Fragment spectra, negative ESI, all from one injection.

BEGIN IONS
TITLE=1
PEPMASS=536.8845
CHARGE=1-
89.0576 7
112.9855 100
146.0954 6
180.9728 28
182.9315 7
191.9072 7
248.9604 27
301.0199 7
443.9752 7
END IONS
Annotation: Reads as inorganic or metal-containing ion. Confidence 0.80. RT = 380 s CE 30.

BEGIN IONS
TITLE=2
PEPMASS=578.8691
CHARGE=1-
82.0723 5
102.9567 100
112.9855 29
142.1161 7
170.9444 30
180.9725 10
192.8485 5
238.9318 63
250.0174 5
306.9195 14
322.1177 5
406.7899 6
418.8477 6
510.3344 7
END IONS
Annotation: Reads as inorganic or metal-containing ion. Confidence 0.80. RT = 380 s CE 30.

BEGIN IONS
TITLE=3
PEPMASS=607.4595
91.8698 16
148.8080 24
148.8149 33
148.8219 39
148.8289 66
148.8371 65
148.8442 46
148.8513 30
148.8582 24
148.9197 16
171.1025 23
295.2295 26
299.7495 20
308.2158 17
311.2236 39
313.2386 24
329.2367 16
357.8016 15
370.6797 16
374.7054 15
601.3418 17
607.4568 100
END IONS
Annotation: Tentative composition C36H63O7-. A better scan would help confirm this. Much of the strong signal is not assigned to this ion. RT = 379 s CE 30.

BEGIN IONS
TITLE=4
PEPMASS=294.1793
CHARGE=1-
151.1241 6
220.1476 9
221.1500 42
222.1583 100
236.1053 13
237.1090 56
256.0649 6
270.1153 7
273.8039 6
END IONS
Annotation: The ion is C17H25O4-. The selected precursor is its M+1 isotope peak. RT = 377 s CE 30.

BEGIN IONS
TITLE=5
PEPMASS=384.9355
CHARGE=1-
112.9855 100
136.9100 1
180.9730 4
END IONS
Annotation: Probably not a sample metabolite as such: salt cluster ion, C6O6F9Na2-. Confidence 0.96. RT = 378 s CE 30.

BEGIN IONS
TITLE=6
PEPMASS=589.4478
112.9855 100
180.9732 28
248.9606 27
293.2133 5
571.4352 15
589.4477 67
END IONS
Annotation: Tentative composition C36H61O6-. This ion alone may not settle the call. Much of the strong signal is not assigned to this ion. The spectrum may be mixed. RT = 380 s CE 30.

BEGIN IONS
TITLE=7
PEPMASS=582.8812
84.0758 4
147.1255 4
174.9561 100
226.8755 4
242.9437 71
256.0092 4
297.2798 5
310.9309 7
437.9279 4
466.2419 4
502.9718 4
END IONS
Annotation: Reads as inorganic or metal-containing ion. Confidence 0.80. RT = 380 s CE 30.

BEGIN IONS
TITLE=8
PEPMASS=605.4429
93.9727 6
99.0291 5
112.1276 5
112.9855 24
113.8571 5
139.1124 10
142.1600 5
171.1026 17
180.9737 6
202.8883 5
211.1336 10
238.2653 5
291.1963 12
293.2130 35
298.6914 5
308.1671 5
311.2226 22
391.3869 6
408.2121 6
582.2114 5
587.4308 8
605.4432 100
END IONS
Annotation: Tentative composition C36H61O7-. A better scan would help confirm this. Confidence 0.71. RT = 378 s CE 30.

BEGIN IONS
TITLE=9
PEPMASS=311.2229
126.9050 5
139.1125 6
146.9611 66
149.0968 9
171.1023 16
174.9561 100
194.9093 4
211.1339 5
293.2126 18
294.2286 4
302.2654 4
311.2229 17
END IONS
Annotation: Tentative composition C18H31O4-. Much of the strong signal is not assigned to this ion. RT = 378 s CE 30.

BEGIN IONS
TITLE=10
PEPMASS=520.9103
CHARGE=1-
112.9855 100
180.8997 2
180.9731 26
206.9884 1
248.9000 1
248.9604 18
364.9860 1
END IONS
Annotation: Reads as inorganic or metal-containing ion. Confidence 0.80. RT = 379 s CE 30.

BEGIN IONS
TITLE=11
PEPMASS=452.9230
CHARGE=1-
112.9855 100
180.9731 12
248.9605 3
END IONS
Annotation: Probably not a sample metabolite as such: salt cluster ion, C7H7O14Na6-. Confidence 0.96. RT = 378 s CE 30.

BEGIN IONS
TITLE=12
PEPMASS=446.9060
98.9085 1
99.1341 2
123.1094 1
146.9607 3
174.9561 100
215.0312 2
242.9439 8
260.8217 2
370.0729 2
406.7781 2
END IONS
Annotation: Reads as inorganic or metal-containing ion. A better scan would help confirm this. Confidence 0.78. RT = 380 s CE 30.

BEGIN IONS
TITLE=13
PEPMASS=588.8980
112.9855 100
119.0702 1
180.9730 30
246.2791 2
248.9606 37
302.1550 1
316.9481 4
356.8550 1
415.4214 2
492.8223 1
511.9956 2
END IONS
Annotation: Reads as inorganic or metal-containing ion. Confidence 0.80. RT = 379 s CE 30.

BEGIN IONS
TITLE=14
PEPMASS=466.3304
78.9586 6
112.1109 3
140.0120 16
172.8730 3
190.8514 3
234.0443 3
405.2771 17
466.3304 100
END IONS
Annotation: Tentatively the lipid LPE O-18:0 (C23H50NO6P, [M-H]-). Confidence 0.66. RT = 378 s CE 30.

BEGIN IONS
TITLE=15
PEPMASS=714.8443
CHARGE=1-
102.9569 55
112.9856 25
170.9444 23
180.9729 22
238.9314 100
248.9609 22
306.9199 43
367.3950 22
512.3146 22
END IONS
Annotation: Probably not a sample metabolite as such: salt cluster ion, C10H10O20ClNa10-. Confidence 0.77. RT = 381 s CE 30.

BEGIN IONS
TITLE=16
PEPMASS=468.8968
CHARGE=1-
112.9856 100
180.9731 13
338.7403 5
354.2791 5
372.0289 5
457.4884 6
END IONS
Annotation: Reads as inorganic or metal-containing ion. Confidence 0.65. RT = 380 s CE 30.

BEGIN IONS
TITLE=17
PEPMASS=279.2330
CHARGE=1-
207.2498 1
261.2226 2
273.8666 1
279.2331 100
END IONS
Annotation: Ion C18H31O2-, likely [M-H]- of C18H32O2; structure open. RT = 377 s CE 30.

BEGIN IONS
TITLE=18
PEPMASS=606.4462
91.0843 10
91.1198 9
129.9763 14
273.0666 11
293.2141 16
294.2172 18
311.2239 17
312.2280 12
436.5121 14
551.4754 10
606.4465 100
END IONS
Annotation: Tentative composition C36H61O7-. The selected precursor is its M+1 isotope peak. RT = 378 s CE 30.

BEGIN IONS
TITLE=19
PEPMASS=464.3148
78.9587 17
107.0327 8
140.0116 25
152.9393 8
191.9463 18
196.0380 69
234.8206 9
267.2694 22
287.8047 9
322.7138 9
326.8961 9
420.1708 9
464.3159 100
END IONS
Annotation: Tentative composition C23H47NO6P-. A better scan would help confirm this. Confidence 0.75. RT = 379 s CE 30.

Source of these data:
Organism or sample type: Helicoverpa armigera
Instrument: Thermo Fusion Tribrid Orbitrap
Sample: method: negative mode; time: mid response (12-24 h); medium: artificial diet; treatment: artificial diet with rCanPI-7 protease inhibitor; material: whole larvae; sample source: Mid
Dataset: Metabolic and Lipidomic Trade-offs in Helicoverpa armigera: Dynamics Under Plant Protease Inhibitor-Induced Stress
